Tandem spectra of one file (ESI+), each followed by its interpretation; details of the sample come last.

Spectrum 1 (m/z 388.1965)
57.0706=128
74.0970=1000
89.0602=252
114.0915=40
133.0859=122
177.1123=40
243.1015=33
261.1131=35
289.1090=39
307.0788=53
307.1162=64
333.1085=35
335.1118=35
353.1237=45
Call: Ion formula probably C18H30NO8+. The call may need more than this one scan. Estimated probability 0.74. RT 2.7 min.

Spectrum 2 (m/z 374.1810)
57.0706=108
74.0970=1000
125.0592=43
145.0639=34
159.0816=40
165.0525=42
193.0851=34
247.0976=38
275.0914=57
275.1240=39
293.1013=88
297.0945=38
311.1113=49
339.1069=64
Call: Low-mass fragments fit 74.0970 C4H12N+. Tentative formulas, best first: C17H28NO8+ 0.50. RT 2.7 min.

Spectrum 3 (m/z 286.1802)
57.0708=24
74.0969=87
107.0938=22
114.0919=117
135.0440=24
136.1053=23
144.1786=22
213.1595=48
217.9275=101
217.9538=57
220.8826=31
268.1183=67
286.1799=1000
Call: Low-mass fragments fit 114.0919 C6H12NO+, 74.0969 C4H12N+. RT 2.8 min.

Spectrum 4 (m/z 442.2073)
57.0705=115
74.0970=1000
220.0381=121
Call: Low-mass fragments fit 74.0970 C4H12N+, 57.0705 C4H9+. RT 2.9 min.

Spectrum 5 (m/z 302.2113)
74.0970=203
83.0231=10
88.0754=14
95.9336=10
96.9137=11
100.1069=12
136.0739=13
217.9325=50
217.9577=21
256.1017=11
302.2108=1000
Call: Ion formula probably C19H28NO2+. This scan alone may not settle the call. Estimated probability 0.74. RT 3.0 min.

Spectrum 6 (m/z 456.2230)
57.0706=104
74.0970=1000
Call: Low-mass fragments fit 74.0970 C4H12N+. Tentative formulas, best first: C22H34NO9+ 0.38. RT 3.1 min.

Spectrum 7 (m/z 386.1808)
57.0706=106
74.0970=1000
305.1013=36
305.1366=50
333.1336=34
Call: Ion formula probably C18H28NO8+. Estimated probability 0.90. RT 4.0 min.

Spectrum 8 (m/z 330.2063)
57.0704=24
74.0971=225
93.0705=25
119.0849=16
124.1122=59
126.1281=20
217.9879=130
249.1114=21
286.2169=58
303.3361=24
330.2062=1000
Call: Losses from the precursor: CO2 to 286.2169. Ion formula probably C20H28NO3+. Estimated probability 0.83. RT 4.4 min.

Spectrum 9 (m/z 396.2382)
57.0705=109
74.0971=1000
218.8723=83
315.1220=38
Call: Ion formula probably C21H34NO6+. This scan alone may not settle the call. Estimated probability 0.73. RT 4.8 min.

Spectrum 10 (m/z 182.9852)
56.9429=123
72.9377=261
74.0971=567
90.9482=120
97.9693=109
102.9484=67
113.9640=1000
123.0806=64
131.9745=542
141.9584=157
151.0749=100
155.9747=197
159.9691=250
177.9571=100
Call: Reads as inorganic or metal-containing ion. Estimated probability 0.80. RT 5.9 min.

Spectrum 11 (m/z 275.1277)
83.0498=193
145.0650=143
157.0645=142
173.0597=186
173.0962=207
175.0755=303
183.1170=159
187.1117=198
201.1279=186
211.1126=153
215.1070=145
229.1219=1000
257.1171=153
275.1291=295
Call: Losses from the precursor: H2O to 257.1171, CH2O2 to 229.1219, CH2O2 + H2O to 211.1126, C2H2O3 to 201.1279. Ion formula C16H19O4+; adduct and structure open. Estimated probability 0.99. RT 6.2 min.

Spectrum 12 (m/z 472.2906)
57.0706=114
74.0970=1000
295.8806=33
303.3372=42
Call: Ion formula probably C24H42NO8+. This ion alone may not settle the call. Estimated probability 0.69. RT 7.0 min.

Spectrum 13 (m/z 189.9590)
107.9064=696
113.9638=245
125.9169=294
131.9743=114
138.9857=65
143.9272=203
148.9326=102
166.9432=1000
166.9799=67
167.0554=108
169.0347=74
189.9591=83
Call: Reads as inorganic or metal-containing ion. Estimated probability 0.80. RT 7.9 min.

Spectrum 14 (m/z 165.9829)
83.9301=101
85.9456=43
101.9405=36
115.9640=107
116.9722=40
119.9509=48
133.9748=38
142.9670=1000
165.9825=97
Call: Reads as inorganic or metal-containing ion. Estimated probability 0.80. RT 8.0 min.

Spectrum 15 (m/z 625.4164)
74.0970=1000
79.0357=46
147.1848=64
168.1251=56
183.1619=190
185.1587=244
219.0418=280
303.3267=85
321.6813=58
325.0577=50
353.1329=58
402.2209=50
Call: Low-mass fragments fit 168.1251 C7H14N5+, 74.0970 C4H12N+. RT 9.2 min.

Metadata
Source given for the study: environmental samples
Acquired on: Q Exactive
Study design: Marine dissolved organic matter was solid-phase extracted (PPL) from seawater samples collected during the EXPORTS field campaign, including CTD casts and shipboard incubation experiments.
Method: LC-MS/MS positive mode, Q Exactive
Material: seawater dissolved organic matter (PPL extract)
Setting: shipboard incubation experiment
Dataset: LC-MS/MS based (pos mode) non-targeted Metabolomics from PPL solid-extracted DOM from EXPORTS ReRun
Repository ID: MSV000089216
